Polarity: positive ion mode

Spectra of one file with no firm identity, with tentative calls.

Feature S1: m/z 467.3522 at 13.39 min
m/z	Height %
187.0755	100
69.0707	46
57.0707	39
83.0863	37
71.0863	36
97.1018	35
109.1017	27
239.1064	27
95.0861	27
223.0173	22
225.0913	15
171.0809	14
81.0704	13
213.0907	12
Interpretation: Likely formula C31H46O3 ([M+H]+, ion C31H47O3+). Likely class: Prenol lipids. Estimated probability 0.80.
Peaks: 57.0707 = C4H9+; 69.0707 = C5H9+; 71.0863 = C5H11+; 81.0704 = C6H9+; 83.0863 = C6H11+; 95.0861 = C7H11+; 97.1018 = C7H13+; 109.1017 = C8H13+; 171.0809 = C12H11O+; 187.0755 = C12H11O2+; 225.0913 = C15H13O2+
Chance of each structure for C31H46O3 [M+H]+: CC1=C(CC2OC2(C)CCCC(C)CCCC(C)CCCC(C)C)C(=O)c2ccccc2C1=O: 13%; omega-hydroxyphylloquinone, CC(=CCC1=C(C)C(=O)c2ccccc2C1=O)CCCC(C)CCCC(C)CCCC(C)CO: 12%; CC1=C(C=CC(C)(O)CCCC(C)CCCC(C)CCCC(C)C)C(=O)c2ccccc2C1=O: 4%; other: 71%

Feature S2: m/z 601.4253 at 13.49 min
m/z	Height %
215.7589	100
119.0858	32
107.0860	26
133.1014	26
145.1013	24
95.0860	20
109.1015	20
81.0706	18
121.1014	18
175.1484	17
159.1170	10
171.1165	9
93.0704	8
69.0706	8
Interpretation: Composition C40H57O4+; not identified further. Estimated probability 1.00.
Peaks: 69.0706 = C5H9+; 81.0706 = C6H9+; 93.0704 = C7H9+; 95.0860 = C7H11+; 107.0860 = C8H11+; 109.1015 = C8H13+; 119.0858 = C9H11+; 133.1014 = C10H13+; 145.1013 = C11H13+; 159.1170 = C12H15+; 175.1484 = C13H19+

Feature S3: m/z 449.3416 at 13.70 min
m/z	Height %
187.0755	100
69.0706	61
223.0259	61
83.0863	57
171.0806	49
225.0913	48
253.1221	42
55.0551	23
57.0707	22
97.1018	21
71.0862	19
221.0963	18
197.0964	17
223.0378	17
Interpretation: Likely formula C31H44O2 ([M+H]+, ion C31H45O2+). Likely class: Prenol lipids. Estimated probability 0.75.
Peaks: 55.0551 = C4H7+; 57.0707 = C4H9+; 69.0706 = C5H9+; 71.0862 = C5H11+; 83.0863 = C6H11+; 97.1018 = C7H13+; 171.0806 = C12H11O+; 187.0755 = C12H11O2+; 197.0964 = C14H13O+
Chance of each structure for C31H44O2 [M+H]+: CC(C)=CCCC(C)CCCC(C)CCCC(C)=CCC1=C(C)C(=O)c2ccccc2C1=O: 21%; CC(C=CCC(C)CCCC(C)CCCC(C)C)=CCC1=C(C)C(=O)c2ccccc2C1=O: 4%; other: 75%
